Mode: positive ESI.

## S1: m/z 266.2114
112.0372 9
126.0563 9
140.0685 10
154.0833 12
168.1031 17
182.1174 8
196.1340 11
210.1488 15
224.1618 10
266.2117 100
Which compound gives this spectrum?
Ion formula probably C16H28NO2+. A better scan would help confirm this. Eluted at 6.7 min.

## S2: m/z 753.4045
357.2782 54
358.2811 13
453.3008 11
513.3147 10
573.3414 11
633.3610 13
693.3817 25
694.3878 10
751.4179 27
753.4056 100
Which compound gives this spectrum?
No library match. Formula: undetermined. Losses from the precursor: C2H4O2 to 693.3817, C6H12O6 to 573.3414. Eluted at 6.7 min.

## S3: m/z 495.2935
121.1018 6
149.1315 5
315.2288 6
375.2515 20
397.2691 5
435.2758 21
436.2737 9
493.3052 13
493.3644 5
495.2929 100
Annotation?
Composition C25H44NaO8+; not identified further. A better scan would help confirm this. Eluted at 6.7 min.

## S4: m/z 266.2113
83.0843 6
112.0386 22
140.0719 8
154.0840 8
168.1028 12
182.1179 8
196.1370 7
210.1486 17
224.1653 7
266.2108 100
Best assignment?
Ion C16H28NO2+, likely [M+H]+ of C16H27NO2; structure open. Eluted at 6.7 min.

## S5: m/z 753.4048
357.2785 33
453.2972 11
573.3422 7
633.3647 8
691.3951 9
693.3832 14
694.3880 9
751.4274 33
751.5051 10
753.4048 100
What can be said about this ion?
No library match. Formula: undetermined. Losses from the precursor: C2H4O2 to 693.3832, C6H12O6 to 573.3422. Eluted at 6.7 min.

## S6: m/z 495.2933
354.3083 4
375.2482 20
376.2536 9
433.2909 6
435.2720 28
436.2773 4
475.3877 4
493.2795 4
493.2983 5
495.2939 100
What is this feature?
Ion formula probably C25H44NaO8+. A better scan would help confirm this. Eluted at 6.7 min.
Fragment ions: 375.2482 C21H36NaO4+ | 433.2909 C24H42NaO5+ | 495.2939 C25H44NaO8+ (precursor)

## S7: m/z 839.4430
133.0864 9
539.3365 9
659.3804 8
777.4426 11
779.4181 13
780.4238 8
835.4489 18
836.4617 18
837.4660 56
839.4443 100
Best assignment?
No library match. Formula: undetermined. Losses from the precursor: C2H4O2 to 779.4181, C6H12O6 to 659.3804. Eluted at 6.7 min.

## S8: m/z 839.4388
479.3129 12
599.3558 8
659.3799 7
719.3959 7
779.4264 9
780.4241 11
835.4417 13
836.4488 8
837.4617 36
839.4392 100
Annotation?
Ion formula probably C41H68NaO16+. A better scan would help confirm this. Eluted at 6.7 min.

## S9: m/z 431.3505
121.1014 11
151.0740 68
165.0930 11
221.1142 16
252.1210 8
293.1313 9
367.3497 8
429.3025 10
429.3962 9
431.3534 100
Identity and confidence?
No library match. Tentative formulas, best first: C28H47O3+ (23% of fragment height). Fragments with one fitting formula: 121.1014 C9H13+. Eluted at 6.7 min.

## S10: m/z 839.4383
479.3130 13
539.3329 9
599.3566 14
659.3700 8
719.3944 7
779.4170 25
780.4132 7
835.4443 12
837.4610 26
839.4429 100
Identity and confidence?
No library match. Formula: undetermined. Losses from the precursor: C2H4O2 to 779.4170, C6H12O6 to 659.3700. Eluted at 6.7 min.

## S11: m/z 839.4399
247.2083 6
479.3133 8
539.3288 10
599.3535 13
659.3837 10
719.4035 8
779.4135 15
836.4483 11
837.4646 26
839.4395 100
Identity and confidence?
Ion formula probably C41H68NaO16+. A better scan would help confirm this. Eluted at 6.8 min.
Fragment ions: 479.3133 C29H44NaO4+ | 599.3535 C33H52NaO8+ | 659.3837 C30H59O15+ | 779.4135 C39H64NaO14+ | 839.4395 C41H68NaO16+ (precursor)

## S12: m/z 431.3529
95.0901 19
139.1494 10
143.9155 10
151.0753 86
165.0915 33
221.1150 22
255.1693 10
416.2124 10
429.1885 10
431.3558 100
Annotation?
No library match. Formula: undetermined. Fragments with one fitting formula: 151.0753 C9H11O2+. Eluted at 6.8 min.

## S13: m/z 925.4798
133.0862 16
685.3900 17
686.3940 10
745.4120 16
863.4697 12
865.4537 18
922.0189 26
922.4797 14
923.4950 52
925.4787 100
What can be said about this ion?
Ion formula probably C45H74NaO18+. A better scan would help confirm this. Eluted at 6.8 min.

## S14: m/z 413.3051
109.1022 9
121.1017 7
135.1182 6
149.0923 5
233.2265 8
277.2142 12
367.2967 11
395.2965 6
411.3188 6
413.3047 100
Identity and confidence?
Ion C27H41O3+, likely [M+H]+ of C27H40O3; structure open. Eluted at 6.8 min.

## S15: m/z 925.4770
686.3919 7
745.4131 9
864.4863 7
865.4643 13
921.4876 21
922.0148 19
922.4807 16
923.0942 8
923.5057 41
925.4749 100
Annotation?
Ion formula probably C45H74NaO18+. A better scan would help confirm this. Eluted at 6.8 min.

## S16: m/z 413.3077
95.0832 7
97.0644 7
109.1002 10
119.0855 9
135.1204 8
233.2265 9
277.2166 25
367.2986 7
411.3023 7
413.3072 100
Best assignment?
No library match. Formula: undetermined. Fragments with one fitting formula: 119.0855 C9H11+, 109.1002 C8H13+. Eluted at 6.8 min.

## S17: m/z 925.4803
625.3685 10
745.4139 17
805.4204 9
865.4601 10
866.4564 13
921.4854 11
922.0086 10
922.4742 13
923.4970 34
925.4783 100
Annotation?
Ion formula probably C45H74NaO18+. A better scan would help confirm this. Eluted at 6.8 min.

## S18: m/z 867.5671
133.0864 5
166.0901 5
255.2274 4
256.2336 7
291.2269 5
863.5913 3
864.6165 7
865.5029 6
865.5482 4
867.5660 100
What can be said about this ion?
Ion formula probably C42H84NaO16+. This ion alone may not settle the call. Eluted at 6.8 min.

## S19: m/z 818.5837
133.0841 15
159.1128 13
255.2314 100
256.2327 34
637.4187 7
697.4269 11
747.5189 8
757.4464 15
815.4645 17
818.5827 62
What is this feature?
Ion formula probably C40H84NO15+. A better scan would help confirm this. Eluted at 6.8 min.

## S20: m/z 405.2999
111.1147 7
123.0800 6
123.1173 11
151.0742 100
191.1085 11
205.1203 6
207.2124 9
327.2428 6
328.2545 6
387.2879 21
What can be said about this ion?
Ion C25H41O4+, likely [M+H]+ of C25H40O4; structure open. Eluted at 6.8 min.
Ranked candidates for C25H40O4 [M+H]+: 43% 11'-Carboxy-gamma-chromanol, Cc1c(O)cc2c(c1C)OC(C)(CCCC(C)CCCC(C)CCC(=O)O)CC2 | 57% something else
Fragment ions: 123.0800 C8H11O+ | 123.1173 C9H15+ | 151.0742 C9H11O2+ | 205.1203 C13H17O2+ | 387.2879 C25H39O3+

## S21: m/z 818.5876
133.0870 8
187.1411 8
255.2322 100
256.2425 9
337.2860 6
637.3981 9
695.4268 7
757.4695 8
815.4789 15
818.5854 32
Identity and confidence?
[M+NH4]+ of C40H80O15; a weak lead is CCCCCCCCCCCCCC(=O)OCCOCCOCCOCCOCCOCCOCCOCCOCCOCCOCCOCCOCCO or something close to it. A better scan would help confirm this. Eluted at 6.8 min.
Ranked candidates for C40H80O15 [M+NH4]+: 60% CCCCCCCCCCCCCC(=O)OCCOCCOCCOCCOCCOCCOCCOCCOCCOCCOCCOCCOCCO | 40% something else
Fragment ions: 255.2322 C16H31O2+ | 337.2860 C25H37+ | 818.5854 C40H84NO15+ (precursor)

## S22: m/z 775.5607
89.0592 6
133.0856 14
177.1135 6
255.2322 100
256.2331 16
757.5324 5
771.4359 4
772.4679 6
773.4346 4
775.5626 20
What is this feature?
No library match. Formula: undetermined. Fragments with one fitting formula: 133.0856 C6H13O3+, 89.0592 C4H9O2+. Eluted at 6.9 min.

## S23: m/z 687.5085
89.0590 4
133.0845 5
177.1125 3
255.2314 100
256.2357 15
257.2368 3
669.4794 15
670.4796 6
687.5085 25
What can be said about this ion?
Ion formula probably C35H73O12+. The selected precursor is its M+2 isotope peak. Eluted at 6.9 min.

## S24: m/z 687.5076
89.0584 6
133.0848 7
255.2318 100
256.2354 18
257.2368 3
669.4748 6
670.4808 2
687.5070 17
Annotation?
Ion formula probably C35H73O12+. The selected precursor is its M+2 isotope peak. Eluted at 6.9 min.

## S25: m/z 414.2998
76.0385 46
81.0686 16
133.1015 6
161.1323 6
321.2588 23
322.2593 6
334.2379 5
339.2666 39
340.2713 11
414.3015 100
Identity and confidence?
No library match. Formula: undetermined. Losses from the precursor: C2H5NO2 to 339.2666. Fragments with one fitting formula: 161.1323 C12H17+, 133.1015 C10H13+, 76.0385 C2H6NO2+. Eluted at 6.9 min.

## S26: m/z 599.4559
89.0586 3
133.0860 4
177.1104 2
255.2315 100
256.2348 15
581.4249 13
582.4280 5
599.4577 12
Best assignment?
Ion formula probably C31H65O10+. The selected precursor is its M+2 isotope peak. Eluted at 6.9 min.

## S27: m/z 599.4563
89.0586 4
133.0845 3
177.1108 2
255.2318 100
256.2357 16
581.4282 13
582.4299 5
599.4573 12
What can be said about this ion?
Ion formula probably C40H59N2O2+. This spectrum alone may not be enough to confirm it. Eluted at 6.9 min.
Ranked candidates for C20H29NO [2M+H]+: 30% 2-Undecyl-4(1H)-quinolinone, CCCCCCCCCCCc1cc(=O)c2ccccc2[nH]1 | 70% something else
Fragment ions: 255.2318 C16H31O2+ | 599.4573 C40H59N2O2+ (precursor)

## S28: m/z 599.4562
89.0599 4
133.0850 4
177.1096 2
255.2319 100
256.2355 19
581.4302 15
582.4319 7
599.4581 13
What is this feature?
Ion formula probably C40H59N2O2+. This spectrum alone may not be enough to confirm it. Eluted at 6.9 min.
Ranked candidates for C20H29NO [2M+H]+: 28% 2-Undecyl-4(1H)-quinolinone, CCCCCCCCCCCc1cc(=O)c2ccccc2[nH]1 | 72% something else
Fragment ions: 255.2319 C16H31O2+ | 599.4581 C40H59N2O2+ (precursor)

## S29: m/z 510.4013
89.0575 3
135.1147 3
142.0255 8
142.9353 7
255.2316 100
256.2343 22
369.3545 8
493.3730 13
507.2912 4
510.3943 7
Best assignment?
[M+NH4]+ of C26H52O8; a weak lead is CCCCCCCCCCCCCC(=O)OCCOCCOCCOCCOCCOCCO or something close to it. Likely class: Fatty Acyls. Eluted at 6.9 min.
Ranked candidates for C26H52O8 [M+NH4]+: 57% CCCCCCCCCCCCCC(=O)OCCOCCOCCOCCOCCOCCO | 43% something else
Fragment ions: 255.2316 C16H31O2+ | 493.3730 C26H53O8+ | 510.3943 C26H56NO8+ (precursor)

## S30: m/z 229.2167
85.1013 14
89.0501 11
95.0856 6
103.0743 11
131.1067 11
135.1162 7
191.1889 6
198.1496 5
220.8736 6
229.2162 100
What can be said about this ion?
Ion C14H29O2+, likely [M+H]+ of C14H28O2; structure open. Eluted at 6.9 min.

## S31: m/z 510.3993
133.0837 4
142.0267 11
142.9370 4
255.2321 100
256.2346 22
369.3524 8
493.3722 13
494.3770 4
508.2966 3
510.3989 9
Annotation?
[M+NH4]+ of C26H52O8; a weak lead is CCCCCCCCCCCCCC(=O)OCCOCCOCCOCCOCCOCCO or something close to it. Likely class: Fatty Acyls. Eluted at 6.9 min.
Ranked candidates for C26H52O8 [M+NH4]+: 59% CCCCCCCCCCCCCC(=O)OCCOCCOCCOCCOCCOCCO | 41% something else
Fragment ions: 255.2321 C16H31O2+ | 493.3722 C26H53O8+ | 510.3989 C26H56NO8+ (precursor)

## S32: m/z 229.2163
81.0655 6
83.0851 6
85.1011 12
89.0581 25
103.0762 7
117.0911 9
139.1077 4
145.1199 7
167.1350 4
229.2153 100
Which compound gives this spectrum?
Composition C14H29O2+; not identified further. A better scan would help confirm this. Eluted at 7.0 min.

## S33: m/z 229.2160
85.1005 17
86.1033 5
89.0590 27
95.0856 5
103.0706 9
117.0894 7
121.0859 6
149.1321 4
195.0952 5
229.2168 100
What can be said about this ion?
Ion C14H29O2+, likely [M+H]+ of C14H28O2; structure open. Eluted at 7.0 min.

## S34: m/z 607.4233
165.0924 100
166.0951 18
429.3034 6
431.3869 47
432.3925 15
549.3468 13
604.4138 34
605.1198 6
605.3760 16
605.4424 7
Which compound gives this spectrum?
Ion formula probably C35H59O8+. A better scan would help confirm this. Eluted at 7.0 min.

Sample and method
Sample origin: Homo sapiens
Acquired on: maXis impact HD
Method: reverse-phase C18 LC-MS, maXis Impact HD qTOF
Extract: 90% ethanol-water
Material: stool (fecal swab)
Project: American Gut Phase 1 - Metabolomics
